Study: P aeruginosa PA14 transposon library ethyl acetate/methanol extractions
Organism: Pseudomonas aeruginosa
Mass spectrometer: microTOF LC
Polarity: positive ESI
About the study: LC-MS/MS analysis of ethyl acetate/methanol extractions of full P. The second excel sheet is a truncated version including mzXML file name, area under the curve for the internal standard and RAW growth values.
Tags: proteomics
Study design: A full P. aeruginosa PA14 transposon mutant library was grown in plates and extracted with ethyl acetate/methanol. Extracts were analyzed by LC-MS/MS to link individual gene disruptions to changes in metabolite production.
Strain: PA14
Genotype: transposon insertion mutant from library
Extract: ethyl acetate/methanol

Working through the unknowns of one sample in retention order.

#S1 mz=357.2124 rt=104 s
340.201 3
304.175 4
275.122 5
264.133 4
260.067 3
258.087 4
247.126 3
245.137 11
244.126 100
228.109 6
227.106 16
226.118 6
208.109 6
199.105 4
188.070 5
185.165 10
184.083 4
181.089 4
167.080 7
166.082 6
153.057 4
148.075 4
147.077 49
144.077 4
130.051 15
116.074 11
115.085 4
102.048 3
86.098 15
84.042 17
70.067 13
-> [M+H]+ of C16H28N4O5; a weak lead is Ile-Pro-Gln, CCC(C)C(N)C(=O)N1CCCC1C(=O)NC(CCC(N)=O)C(=O)O or something close to it. Estimated probability 0.52.
Ranked candidates for C16H28N4O5 [M+H]+: Ile-Pro-Gln, CCC(C)C(N)C(=O)N1CCCC1C(=O)NC(CCC(N)=O)C(=O)O: 38%; Leu-Pro-Gln, CC(C)CC(N)C(=O)N1CCCC1C(=O)NC(CCC(N)=O)C(=O)O: 20%; not listed: 42%
Annotated peaks: 86.098 C5H12N+; 115.085 C5H11N2O+; 130.051 C5H8NO3+; 147.077 C5H11N2O3+; 166.082 C4H12N3O4+ (C12H17NO lost); 167.080 C8H11N2O2+ (C8H18N2O3 lost); 185.165 C10H21N2O+ (C6H8N2O4 lost); 188.070 C11H10NO2+ (C5H19N3O3 lost); 208.109 C10H14N3O2+ (C6H15NO3 lost); 226.118 C10H16N3O3+ (C6H13NO2 lost); 244.126 C10H18N3O4+ (C6H11NO lost); 264.133 C13H18N3O3+ (C3H11NO2 lost)

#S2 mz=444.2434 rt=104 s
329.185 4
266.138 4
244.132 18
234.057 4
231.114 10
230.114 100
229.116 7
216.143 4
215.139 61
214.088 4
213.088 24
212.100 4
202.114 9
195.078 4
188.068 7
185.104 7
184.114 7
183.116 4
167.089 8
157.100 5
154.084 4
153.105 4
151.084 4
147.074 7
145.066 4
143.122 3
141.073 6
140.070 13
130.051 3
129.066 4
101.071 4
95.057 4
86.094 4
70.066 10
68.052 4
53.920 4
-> Ion C19H34N5O7+, likely [M+H]+ of C19H33N5O7; structure open. A better scan would help confirm this. Estimated probability 0.79.
Ranked candidates for C19H33N5O7 [M+H]+: CC(C)C(NC(=O)C1CCCN1C(=O)C(NC(=O)C(N)CCC(N)=O)C(C)O)C(=O)O (in silico): 10%; not listed: 90%
Annotated peaks: 70.066 C4H8N+; 101.071 C4H9N2O+; 129.066 C5H9N2O2+; 140.070 C7H10NO2+; 145.066 C10H9O+; 157.100 C12H13+; 184.114 C13H14N+; 185.104 C7H13N4O2+; 213.088 C9H13N2O4+; 215.139 C10H19N2O3+; 230.114 C9H16N3O4+; 231.114 C13H15N2O2+; 234.057 C15H8NO2+; 244.132 C15H18NO2+

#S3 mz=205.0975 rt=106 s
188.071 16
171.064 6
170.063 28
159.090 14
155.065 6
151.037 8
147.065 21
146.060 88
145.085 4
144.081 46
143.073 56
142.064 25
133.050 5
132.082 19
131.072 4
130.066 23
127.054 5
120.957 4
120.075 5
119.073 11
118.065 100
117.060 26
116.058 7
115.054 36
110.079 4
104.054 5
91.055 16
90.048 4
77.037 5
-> [M+H]+ of C11H12N2O2, probably Tryptophan, NC(Cc1c[nH]c2ccccc12)C(=O)O. Class: Indoles and derivatives. Estimated probability 0.71.
Ranked candidates for C11H12N2O2 [M+H]+: Tryptophan, NC(Cc1c[nH]c2ccccc12)C(=O)O: 71%; not listed: 29%
Annotated peaks: 77.037 C6H5+ phenyl; 91.055 C7H7+ (C4H6N2O2 lost); 115.054 C9H7+ (C2H6N2O2 lost); 118.065 C8H8N+ (*c1c[nH]c2ccccc12); 127.054 C10H7+ (CH6N2O2 lost); 130.066 C9H8N+ indolylmethyl (quinolinium); 132.082 C9H10N+ (*Cc1c[nH]c2ccccc12); 142.064 C10H8N+ (CH5NO2 lost); 144.081 C10H10N+ (CH3NO2 lost); 146.060 C9H8NO+ (C2H5NO lost); 159.090 C10H11N2+ tryptophan immonium; 188.071 C11H10NO2+ (NH3 lost)

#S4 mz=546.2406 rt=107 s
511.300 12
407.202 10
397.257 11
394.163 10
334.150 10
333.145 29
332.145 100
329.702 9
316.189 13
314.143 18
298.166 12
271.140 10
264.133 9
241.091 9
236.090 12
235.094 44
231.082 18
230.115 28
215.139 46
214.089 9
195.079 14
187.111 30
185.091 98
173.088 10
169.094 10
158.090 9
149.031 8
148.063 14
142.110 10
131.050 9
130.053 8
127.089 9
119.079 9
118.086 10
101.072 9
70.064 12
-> Ion C22H36N5O11+, likely [M+H]+ of C22H35N5O11; structure open. A better scan would help confirm this. Estimated probability 0.91.
Ranked candidates for C22H35N5O11 [M+H]+: CC(C)C(NC(=O)C(N)CC(=O)O)C(=O)N1CCCC1C(=O)NC(CO)C(=O)NC(CCC(=O)O)C(=O)O (in silico): 19%; not listed: 81%
Annotated peaks: 70.064 C4H8N+; 101.072 C4H9N2O+; 118.086 C5H12NO2+; 131.050 C9H7O+; 187.111 C13H15O+; 215.139 C10H19N2O3+; 230.115 C9H16N3O4+; 333.145 C17H21N2O5+; 394.163 C18H24N3O7+ (C4H12N2O4 lost)

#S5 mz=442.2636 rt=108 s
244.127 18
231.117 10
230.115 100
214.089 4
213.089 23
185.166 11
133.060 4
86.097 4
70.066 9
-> Ion C20H36N5O6+, likely [M+H]+ of C20H35N5O6; structure open. Estimated probability 0.79.
Ranked candidates for C20H35N5O6 [M+H]+: CCC(C)C(N)C(=O)NC(C(=O)N1CCCC1C(=O)NC(CC(N)=O)C(=O)O)C(C)C (in silico): 10%; CC(C)CC(N)C(=O)NC(C(=O)N1CCCC1C(=O)NC(CC(N)=O)C(=O)O)C(C)C (in silico): 5%; not listed: 85%
Annotated peaks: 70.066 C4H8N+; 86.097 C5H12N+; 133.060 C4H9N2O3+; 185.166 C10H21N2O+; 230.115 C9H16N3O4+

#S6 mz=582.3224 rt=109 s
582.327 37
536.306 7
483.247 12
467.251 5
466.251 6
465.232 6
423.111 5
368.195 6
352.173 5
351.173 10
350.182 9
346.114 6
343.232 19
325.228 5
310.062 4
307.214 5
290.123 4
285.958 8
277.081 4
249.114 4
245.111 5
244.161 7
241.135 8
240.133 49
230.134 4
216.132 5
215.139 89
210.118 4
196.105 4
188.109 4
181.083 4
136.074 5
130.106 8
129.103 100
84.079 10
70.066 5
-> Ion C26H44N7O8+, likely [M+H]+ of C26H43N7O8; structure open. A better scan would help confirm this. Estimated probability 0.89.
Annotated peaks: 70.066 C4H8N+; 84.079 C5H10N+; 129.103 C6H13N2O+; 188.109 C12H14NO+; 210.118 C5H16N5O4+; 215.139 C10H19N2O3+; 230.134 C7H16N7O2+; 240.133 C11H18N3O3+; 325.228 C21H29N2O+; 351.173 C14H27N2O8+; 368.195 C16H26N5O5+; 465.232 C22H33N4O7+ (C4H11N3O lost); 467.251 C22H35N4O7+ (C4H9N3O lost); 483.247 C22H35N4O8+ (C4H9N3 lost); 582.327 C26H44N7O8+ precursor

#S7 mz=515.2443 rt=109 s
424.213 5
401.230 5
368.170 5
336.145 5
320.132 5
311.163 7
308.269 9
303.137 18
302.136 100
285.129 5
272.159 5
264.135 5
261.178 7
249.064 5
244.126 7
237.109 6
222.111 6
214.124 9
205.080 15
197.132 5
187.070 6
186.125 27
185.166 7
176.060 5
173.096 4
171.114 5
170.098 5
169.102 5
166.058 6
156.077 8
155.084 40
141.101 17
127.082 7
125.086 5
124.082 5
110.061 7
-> Ion C21H35N6O9+, likely [M+H]+ of C21H34N6O9; structure open. Class: Carboxylic acids and derivatives. A better scan would help confirm this. Estimated probability 0.86.
Ranked candidates for C21H34N6O9 [M+H]+: CC(C)C(NC(=O)C(N)CC(N)=O)C(=O)N1CCCC1C(=O)NCC(=O)NC(CCC(=O)O)C(=O)O (in silico): 17%; not listed: 83%
Annotated peaks: 110.061 C6H8NO+; 141.101 C7H13N2O+; 155.084 C12H11+; 156.077 C6H10N3O2+; 171.114 C8H15N2O2+; 173.096 C12H13O+; 185.166 C10H21N2O+; 197.132 C15H17+; 214.124 C14H16NO+; 222.111 C12H16NO3+; 244.126 C5H18N5O6+; 261.178 C12H25N2O4+; 308.269 C18H34N3O+

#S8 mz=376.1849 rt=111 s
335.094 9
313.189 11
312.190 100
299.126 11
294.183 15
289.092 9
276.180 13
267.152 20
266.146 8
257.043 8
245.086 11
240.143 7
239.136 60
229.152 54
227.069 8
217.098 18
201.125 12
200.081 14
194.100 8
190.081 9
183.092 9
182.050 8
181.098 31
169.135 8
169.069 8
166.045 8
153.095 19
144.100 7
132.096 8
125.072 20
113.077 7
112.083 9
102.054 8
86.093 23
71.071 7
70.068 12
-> Best ion formula, uncertain: C19H26N3O5+. A better scan would help confirm this.
